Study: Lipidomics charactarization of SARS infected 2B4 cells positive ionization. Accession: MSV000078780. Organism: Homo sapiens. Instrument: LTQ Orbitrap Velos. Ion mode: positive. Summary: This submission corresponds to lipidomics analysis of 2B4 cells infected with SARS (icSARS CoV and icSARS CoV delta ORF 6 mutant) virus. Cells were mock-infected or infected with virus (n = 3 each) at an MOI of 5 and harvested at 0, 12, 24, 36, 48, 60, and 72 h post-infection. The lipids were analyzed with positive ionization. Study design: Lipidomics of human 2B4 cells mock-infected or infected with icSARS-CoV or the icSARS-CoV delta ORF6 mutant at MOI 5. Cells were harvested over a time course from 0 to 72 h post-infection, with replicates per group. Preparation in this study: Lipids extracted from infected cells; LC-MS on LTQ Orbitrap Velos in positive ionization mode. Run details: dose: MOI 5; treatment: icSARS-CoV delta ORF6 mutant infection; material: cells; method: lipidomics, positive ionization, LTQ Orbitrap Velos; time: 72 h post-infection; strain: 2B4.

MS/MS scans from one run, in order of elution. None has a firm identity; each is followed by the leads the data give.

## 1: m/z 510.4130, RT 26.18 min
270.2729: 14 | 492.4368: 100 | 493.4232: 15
Best ion formula, uncertain: C30H56NO5+. A better scan would help confirm this. Some main peaks are unassigned, so the spectrum may be mixed.

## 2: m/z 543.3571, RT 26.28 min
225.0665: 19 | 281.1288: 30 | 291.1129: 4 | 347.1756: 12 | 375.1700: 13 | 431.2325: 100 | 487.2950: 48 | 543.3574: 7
Likely formula C33H51O4P ([M+H]+, ion C33H52O4P+). Estimated probability 0.89.
Annotated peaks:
  225.0665 = C11H14O3P+
  281.1288 = C15H22O3P+
  347.1756 = C20H28O3P+
  375.1700 = C21H28O4P+
  431.2325 = C25H36O4P+
  487.2950 = C29H44O4P+ (loss of C4H8)
  543.3574 = precursor

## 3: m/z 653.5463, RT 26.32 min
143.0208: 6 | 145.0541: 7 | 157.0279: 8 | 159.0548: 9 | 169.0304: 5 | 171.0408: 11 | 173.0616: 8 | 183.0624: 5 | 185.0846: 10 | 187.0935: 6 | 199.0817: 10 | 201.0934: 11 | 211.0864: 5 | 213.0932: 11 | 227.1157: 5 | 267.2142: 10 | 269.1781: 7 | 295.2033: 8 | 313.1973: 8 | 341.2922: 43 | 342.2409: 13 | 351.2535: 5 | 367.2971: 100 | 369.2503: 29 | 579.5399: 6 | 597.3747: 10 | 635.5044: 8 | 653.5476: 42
Composition C43H73O4+; not identified further. A better scan would help confirm this.

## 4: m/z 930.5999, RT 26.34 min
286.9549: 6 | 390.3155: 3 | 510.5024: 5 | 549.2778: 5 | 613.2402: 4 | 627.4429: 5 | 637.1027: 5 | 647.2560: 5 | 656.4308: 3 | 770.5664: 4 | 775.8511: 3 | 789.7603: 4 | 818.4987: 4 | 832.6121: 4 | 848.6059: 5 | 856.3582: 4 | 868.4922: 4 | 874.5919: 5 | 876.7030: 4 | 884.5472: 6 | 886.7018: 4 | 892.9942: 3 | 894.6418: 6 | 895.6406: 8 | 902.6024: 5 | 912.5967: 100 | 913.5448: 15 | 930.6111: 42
Best ion formula, uncertain: C49H89NO13P+. This ion alone may not settle the call.

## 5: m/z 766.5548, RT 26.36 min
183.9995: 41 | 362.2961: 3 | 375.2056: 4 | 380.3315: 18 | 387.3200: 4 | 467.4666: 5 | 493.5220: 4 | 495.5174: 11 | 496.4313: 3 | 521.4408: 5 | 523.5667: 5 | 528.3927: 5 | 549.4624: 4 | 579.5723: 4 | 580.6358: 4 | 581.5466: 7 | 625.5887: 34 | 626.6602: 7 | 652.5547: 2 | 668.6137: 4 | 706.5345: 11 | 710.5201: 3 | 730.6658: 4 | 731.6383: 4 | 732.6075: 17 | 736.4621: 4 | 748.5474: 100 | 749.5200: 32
Best ion formula, uncertain: C40H81NO10P+. A better scan would help confirm this. Estimated probability 0.73.
Annotated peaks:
  183.9995 = C3H7NO6P+
  375.2056 = C22H32O3P+
  521.4408 = C29H61O7+
  549.4624 = C31H66O5P+
  581.5466 = C37H73O4+
  706.5345 = C38H77NO8P+ (loss of C2H4O2)
  748.5474 = C40H79NO9P+ (loss of H2O)

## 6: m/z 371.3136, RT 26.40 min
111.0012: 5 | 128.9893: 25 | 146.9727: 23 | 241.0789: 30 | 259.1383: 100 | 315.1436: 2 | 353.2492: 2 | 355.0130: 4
Composition C22H43O4+; not identified further. A better scan would help confirm this. Some main peaks are unassigned, so the spectrum may be mixed.

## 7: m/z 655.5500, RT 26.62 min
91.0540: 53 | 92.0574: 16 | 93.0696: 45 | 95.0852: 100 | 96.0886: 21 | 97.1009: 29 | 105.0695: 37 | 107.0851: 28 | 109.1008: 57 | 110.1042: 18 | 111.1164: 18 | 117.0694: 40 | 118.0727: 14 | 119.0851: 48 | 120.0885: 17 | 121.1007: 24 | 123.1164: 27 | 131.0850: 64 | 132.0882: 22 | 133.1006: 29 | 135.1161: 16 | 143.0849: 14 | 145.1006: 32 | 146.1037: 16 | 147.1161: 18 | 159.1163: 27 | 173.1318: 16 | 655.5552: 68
Fragments with one fitting formula: 173.1318 C13H17+, 159.1163 C12H15+, 147.1161 C11H15+, 145.1006 C11H13+, 143.0849 C11H11+, 135.1161 C10H15+, 133.1006 C10H13+, 131.0850 C10H11+, 123.1164 C9H15+, 121.1007 C9H13+, 119.0851 C9H11+, 117.0694 C9H9+, 111.1164 C8H15+, 109.1008 C8H13+, 107.0851 C8H11+, 105.0695 C8H9+, 97.1009 C7H13+, 95.0852 C7H11+, 93.0696 C7H9+, 91.0540 C7H7+. No confident formula. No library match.

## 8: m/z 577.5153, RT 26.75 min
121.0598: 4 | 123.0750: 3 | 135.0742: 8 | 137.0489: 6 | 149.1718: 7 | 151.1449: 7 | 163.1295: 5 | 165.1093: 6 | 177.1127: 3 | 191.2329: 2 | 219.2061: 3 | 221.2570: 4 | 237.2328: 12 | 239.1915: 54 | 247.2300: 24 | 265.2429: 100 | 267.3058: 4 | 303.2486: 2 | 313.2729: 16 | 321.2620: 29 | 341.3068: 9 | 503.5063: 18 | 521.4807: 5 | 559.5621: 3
Best ion formula, uncertain: C37H69O4+. A better scan would help confirm this.

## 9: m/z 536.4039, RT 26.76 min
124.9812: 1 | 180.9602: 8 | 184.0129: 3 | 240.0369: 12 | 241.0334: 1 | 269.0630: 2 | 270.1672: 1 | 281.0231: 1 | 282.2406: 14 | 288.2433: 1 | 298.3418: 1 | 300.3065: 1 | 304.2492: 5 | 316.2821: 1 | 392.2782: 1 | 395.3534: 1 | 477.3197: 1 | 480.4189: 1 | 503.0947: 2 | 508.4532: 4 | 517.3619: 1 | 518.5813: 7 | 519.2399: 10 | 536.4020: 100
Composition C28H59NO6P+; not identified further. A better scan would help confirm this.

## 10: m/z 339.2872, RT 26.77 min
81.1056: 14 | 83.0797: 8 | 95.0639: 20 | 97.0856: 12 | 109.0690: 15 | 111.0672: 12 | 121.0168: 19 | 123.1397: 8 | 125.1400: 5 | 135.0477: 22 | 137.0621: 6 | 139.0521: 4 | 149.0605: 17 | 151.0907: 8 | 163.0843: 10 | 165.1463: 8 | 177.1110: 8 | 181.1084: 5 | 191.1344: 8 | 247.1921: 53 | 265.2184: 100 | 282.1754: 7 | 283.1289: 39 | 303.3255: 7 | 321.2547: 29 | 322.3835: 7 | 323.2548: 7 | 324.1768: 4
Best ion formula, uncertain: C21H39O3+. A better scan would help confirm this.

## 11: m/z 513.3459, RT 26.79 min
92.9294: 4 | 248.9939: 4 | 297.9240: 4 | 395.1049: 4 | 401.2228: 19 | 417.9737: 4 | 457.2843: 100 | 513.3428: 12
Best ion formula, uncertain: C32H50O3P+. A better scan would help confirm this. Estimated probability 0.70.
Structure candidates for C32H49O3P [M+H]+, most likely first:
  CC(C)COp1oc2c(C(C)(C)C)cc(C(C)(C)C)cc2c2cc(C(C)(C)C)cc(C(C)(C)C)c2o1, p=8%
  CCCCOp1oc2c(C(C)(C)C)cc(C(C)(C)C)cc2c2cc(C(C)(C)C)cc(C(C)(C)C)c2o1 (in silico), p=5%
  other, p=87%
Annotated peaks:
  401.2228 = C24H34O3P+
  457.2843 = C28H42O3P+ (loss of C4H8)
  513.3428 = precursor

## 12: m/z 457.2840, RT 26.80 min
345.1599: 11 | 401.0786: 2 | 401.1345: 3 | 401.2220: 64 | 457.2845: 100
Best ion formula, uncertain: C28H42O3P+. A better scan would help confirm this. Estimated probability 0.69.
Structure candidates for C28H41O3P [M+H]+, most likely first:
  CC(C)(C)c1cc(C(C)(C)C)c2op(O)oc3c(C(C)(C)C)cc(C(C)(C)C)cc3c2c1, p=17%
  other, p=83%
Annotated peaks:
  345.1599 = C20H26O3P+
  401.2220 = C24H34O3P+ (loss of C4H8)
  457.2845 = precursor

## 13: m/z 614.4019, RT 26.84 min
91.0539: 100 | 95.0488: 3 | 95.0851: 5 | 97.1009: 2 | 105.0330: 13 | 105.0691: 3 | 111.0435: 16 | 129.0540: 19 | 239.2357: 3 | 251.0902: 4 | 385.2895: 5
Likely formula C36H52O7 ([M+NH4]+, ion C36H56NO7+). Estimated probability 0.87.
Annotated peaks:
  91.0539 = C7H7+
  95.0851 = C7H11+
  105.0330 = C7H5O+
  111.0435 = C6H7O2+
  129.0540 = C6H9O3+

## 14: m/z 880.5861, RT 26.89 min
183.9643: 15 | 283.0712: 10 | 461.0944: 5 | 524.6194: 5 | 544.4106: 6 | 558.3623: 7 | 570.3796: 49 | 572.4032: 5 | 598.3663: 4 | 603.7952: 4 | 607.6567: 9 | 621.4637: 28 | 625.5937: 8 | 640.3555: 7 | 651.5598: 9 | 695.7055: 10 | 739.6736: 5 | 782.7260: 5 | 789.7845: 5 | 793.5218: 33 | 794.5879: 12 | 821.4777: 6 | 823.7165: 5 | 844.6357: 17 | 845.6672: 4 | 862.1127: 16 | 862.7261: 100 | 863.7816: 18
Best ion formula, uncertain: C45H87NO13P+.

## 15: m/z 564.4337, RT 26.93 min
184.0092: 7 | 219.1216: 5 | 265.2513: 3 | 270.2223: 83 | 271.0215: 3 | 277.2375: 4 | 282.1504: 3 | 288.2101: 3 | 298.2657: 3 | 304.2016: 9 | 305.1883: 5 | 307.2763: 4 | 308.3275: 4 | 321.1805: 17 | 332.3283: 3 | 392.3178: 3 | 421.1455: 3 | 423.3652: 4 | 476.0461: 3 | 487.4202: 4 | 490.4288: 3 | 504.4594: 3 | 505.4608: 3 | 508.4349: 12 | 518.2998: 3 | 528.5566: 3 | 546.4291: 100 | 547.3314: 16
Best ion formula, uncertain: C32H58N3O5+.
